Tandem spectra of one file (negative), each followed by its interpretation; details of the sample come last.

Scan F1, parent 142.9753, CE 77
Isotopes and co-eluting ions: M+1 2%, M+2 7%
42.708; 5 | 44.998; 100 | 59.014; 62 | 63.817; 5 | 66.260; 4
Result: Probably not a sample metabolite as such: salt cluster ion, C3H4O4K-. Confidence 0.97. RT 8.1 min.

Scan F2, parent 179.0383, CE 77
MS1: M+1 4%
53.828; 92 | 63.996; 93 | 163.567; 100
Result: Ion formula probably C6H11O4S-. This ion alone may not settle the call. RT 8.1 min.

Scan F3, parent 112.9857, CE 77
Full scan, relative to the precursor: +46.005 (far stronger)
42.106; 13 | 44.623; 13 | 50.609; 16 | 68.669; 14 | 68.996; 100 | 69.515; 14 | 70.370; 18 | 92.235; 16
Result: Composition C2F3O2-; not identified further. A better scan would help confirm this. RT 8.1 min.

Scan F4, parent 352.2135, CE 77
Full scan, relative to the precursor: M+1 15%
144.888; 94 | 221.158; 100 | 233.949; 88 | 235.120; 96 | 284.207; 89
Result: Ion formula probably C19H30NO5-. Much of the strong signal is not assigned to this ion. RT 8.2 min.

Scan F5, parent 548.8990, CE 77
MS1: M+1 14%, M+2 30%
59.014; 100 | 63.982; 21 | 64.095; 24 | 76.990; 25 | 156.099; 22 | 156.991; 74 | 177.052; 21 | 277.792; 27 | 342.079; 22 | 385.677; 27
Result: Probably not a sample metabolite as such: salt cluster ion, C6H12O18P2Na5-. A better scan would help confirm this. Confidence 0.88. RT 8.1 min.

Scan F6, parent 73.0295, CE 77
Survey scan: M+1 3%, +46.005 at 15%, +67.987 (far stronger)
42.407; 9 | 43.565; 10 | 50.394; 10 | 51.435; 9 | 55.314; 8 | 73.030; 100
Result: Composition C3H5O2-; not identified further. A better scan would help confirm this. RT 8.1 min.

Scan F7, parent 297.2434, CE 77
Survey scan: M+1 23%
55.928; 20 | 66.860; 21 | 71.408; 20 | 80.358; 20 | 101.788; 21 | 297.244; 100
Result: Composition C18H33O3-; not identified further. A better scan would help confirm this. RT 8.1 min.

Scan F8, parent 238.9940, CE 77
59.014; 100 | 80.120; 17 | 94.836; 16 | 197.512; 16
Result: Probably not a sample metabolite as such: salt cluster ion, C4H9O8PNa-. A better scan would help confirm this. Confidence 0.95. RT 8.1 min.

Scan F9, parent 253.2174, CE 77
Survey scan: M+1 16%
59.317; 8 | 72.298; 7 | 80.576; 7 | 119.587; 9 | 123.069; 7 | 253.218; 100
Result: Composition C16H29O2-; not identified further. A better scan would help confirm this. RT 8.2 min.

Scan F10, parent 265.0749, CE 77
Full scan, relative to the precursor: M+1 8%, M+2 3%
59.014; 100 C2H3O2- | 76.354; 11 | 152.199; 8
Result: Ion formula probably C10H17O6S-. A better scan would help confirm this. Confidence 0.87. RT 8.1 min.

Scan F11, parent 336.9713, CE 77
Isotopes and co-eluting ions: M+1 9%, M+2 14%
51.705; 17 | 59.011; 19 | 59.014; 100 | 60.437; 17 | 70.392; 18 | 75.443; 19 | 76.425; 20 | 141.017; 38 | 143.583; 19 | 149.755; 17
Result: Probably not a sample metabolite as such: salt cluster ion, C8H12O8NaK2-. Confidence 0.78. RT 8.1 min.

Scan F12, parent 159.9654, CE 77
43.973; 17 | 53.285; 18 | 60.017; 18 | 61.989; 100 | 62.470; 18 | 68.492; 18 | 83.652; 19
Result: Probably not a sample metabolite as such: salt cluster ion, C2H3NO5K-. A better scan would help confirm this. Confidence 0.95. RT 8.2 min.

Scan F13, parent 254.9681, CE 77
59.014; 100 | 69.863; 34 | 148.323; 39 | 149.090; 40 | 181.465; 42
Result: Probably not a sample metabolite as such: salt cluster ion, C6H9O6K2-. A better scan would help confirm this. Confidence 0.95. The spectrum may be mixed. RT 8.2 min.

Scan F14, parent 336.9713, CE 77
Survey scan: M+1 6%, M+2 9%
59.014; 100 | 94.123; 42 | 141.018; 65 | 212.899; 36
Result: Probably not a sample metabolite as such: salt cluster ion, C8H12O8NaK2-. A better scan would help confirm this. Confidence 0.77. RT 8.2 min.

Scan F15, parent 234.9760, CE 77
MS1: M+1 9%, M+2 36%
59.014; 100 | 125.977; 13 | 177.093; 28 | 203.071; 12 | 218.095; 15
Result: Reads as inorganic or metal-containing ion. A better scan would help confirm this. Confidence 0.78. RT 8.1 min.

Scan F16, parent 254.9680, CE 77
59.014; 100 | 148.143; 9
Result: Probably not a sample metabolite as such: salt cluster ion, C6H9O6K2-. A better scan would help confirm this. Confidence 0.95. The spectrum may be mixed. RT 8.1 min.

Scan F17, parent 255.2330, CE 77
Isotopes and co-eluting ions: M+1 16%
54.045; 2 | 59.014; 25 C2H3O2- | 83.951; 2 | 255.233; 100 precursor
Result: C16H31O2-; most likely C16H32O2 as [M-H]-. No structure assigned. Confidence 0.72. RT 8.1 min.
Chance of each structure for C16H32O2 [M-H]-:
tetradecan-2-yl acetate, CCCCCCCCCCCCC(C)OC(C)=O, p=15%
tetradecan-6-yl acetate, CCCCCCCCC(CCCCC)OC(C)=O, p=7%
tetradecan-7-yl acetate, CCCCCCCC(CCCCCC)OC(C)=O, p=6%
other, p=72%

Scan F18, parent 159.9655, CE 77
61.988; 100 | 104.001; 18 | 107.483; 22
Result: Probably not a sample metabolite as such: salt cluster ion, C2H3NO5K-. A better scan would help confirm this. Confidence 0.95. RT 8.1 min.

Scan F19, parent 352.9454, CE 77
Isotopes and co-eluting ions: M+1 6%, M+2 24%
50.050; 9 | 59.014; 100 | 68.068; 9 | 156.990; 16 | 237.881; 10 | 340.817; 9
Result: Probably not a sample metabolite as such: salt cluster ion, C6H12O10PK2-. A better scan would help confirm this. Confidence 0.92. RT 8.2 min.

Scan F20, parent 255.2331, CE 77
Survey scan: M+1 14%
57.397; 2 | 58.163; 2 | 59.014; 9 C2H3O2- | 76.158; 2 | 99.476; 2 | 255.233; 100 precursor
Result: C16H31O2-; most likely C16H32O2 as [M-H]-. No structure assigned. A better scan would help confirm this. Confidence 0.73. RT 8.2 min.
Chance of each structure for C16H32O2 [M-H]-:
Tetradecyl acetate, CCCCCCCCCCCCCCOC(C)=O, p=26%
tetradecan-2-yl acetate, CCCCCCCCCCCCC(C)OC(C)=O, p=3%
other, p=71%

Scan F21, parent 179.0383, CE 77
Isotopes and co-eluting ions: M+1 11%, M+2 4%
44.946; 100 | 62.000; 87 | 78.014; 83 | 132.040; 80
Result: Ion formula probably C6H11O4S-. This ion alone may not settle the call. Much of the strong signal is not assigned to this ion. RT 8.2 min.

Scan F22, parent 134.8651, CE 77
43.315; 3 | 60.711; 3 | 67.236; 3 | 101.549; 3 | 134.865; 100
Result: Reads as inorganic or metal-containing ion. A better scan would help confirm this. Confidence 0.77. The spectrum may be mixed. RT 8.2 min.

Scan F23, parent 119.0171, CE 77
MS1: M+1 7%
59.967; 8 | 60.975; 12 CHOS- | 76.970; 54 CHO2S- | 92.067; 5 | 101.007; 6 C4H5OS- | 119.017; 100 precursor
Result: Ion formula probably C4H7O2S-. Confidence 0.51. RT 8.1 min.

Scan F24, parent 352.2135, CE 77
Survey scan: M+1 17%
59.622; 47 | 78.593; 46 | 221.155; 100 C14H21O2- | 235.121; 72 C13H17NO3-• | 306.207; 54 C18H28NO3-
Result: Composition C19H30NO5-; not identified further. Confidence 0.99. RT 8.1 min.

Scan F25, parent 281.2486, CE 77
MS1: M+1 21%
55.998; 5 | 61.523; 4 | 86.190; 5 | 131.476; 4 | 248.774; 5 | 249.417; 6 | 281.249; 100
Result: Composition C18H33O2-; not identified further. A better scan would help confirm this. RT 8.1 min.

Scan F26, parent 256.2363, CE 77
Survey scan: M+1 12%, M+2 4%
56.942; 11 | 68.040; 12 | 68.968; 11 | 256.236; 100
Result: Ion formula probably C16H31O2-. What was isolated is the M+1 isotope of that ion. RT 8.2 min.

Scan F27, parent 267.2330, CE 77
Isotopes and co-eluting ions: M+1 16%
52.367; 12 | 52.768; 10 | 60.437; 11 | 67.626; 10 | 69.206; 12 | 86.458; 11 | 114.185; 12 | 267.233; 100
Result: Composition C17H31O2-; not identified further. A better scan would help confirm this. RT 8.1 min.

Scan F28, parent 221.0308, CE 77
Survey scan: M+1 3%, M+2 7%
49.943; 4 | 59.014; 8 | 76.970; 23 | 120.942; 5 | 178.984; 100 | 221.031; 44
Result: Reads as inorganic or metal-containing ion. Confidence 0.80. RT 8.1 min.

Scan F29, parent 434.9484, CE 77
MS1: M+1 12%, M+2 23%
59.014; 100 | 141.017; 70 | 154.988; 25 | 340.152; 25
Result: Probably not a sample metabolite as such: salt cluster ion, C8H15O12PNaK2-. A better scan would help confirm this. Confidence 0.86. RT 8.1 min.

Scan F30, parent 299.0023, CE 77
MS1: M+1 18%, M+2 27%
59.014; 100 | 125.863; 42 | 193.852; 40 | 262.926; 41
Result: Reads as inorganic or metal-containing ion. Confidence 0.65. RT 8.2 min.

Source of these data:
Source: Escherichia coli
Acquired on: Thermo Orbitrap Exploris 240
Sample metadata: time: 2 h; dose: 4x MIC; material: bacterial cell pellet; strain: clinical isolate; treatment: 4MIC CZA - 0MIC TGC; sample source: E coli bacteria medium supernatant
Project: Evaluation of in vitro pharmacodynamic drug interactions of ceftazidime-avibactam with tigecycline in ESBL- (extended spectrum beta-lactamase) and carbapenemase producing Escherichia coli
